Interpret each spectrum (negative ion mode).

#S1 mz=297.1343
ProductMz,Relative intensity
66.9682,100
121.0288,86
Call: Composition C15H21O6-; not identified further. A better scan would help confirm this. The spectrum may be mixed. Eluted at 480 s. CE 30.

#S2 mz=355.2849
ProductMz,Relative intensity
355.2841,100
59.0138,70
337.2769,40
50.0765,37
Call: Composition C21H39O4-; not identified further. The spectrum may be mixed. Eluted at 480 s. CE 30.

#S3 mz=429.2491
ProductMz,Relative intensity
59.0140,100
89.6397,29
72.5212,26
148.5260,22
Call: Best ion formula, uncertain: C22H37O8-. A better scan would help confirm this. Confidence 0.89. The spectrum may be mixed. Eluted at 480 s. CE 30.
Peak formulas, by exact mass: 59.0140 C2H3O2-

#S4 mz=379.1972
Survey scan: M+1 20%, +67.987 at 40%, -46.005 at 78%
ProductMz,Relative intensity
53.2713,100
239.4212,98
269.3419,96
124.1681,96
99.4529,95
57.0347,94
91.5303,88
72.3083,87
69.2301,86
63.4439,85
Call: Best ion formula, uncertain: C17H31O9-. A better scan would help confirm this. Some main peaks are unassigned, so the spectrum may be mixed. Eluted at 480 s. CE 30.

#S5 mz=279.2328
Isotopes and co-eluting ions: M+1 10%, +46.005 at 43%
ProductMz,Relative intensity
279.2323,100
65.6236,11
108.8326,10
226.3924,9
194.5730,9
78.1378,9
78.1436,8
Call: Composition C18H31O2-; not identified further. Possibly formed in the source. Eluted at 480 s. CE 30.

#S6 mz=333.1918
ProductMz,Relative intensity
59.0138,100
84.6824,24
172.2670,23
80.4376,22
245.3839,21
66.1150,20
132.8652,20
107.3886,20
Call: Best ion formula, uncertain: C16H29O7-. A better scan would help confirm this. Some main peaks are unassigned, so the spectrum may be mixed. The spectrum may be mixed. Eluted at 480 s. CE 30.

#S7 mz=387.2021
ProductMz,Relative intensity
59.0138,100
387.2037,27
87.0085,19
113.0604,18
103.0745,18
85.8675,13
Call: Best ion formula, uncertain: C19H31O8-. Confidence 0.85. The spectrum may be mixed. Eluted at 480 s. CE 30.
Peak formulas, by exact mass: 59.0138 C2H3O2-; 87.0085 C3H3O3-; 113.0604 C6H9O2-; 387.2037 C19H31O8- (precursor)

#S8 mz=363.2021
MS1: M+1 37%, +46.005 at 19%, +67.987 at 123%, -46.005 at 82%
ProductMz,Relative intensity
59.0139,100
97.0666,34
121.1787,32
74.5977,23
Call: Composition C17H31O8-; not identified further. Confidence 0.94. Eluted at 479 s. CE 30.
Peak formulas, by exact mass: 59.0139 C2H3O2-; 97.0666 C6H9O-

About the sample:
Species: Caenorhabditis elegans
Mass spectrometer: Thermo Orbitrap ID-X Tribrid
Time: day 1 adult
Method: negative mode lipidomics, C18
Medium: NGM plates with OP50, 51 mM NaCl
Genotype: wild type
Material: whole worms (day 1 adults)
Run details: sample source: C.Elegans tissue
Project: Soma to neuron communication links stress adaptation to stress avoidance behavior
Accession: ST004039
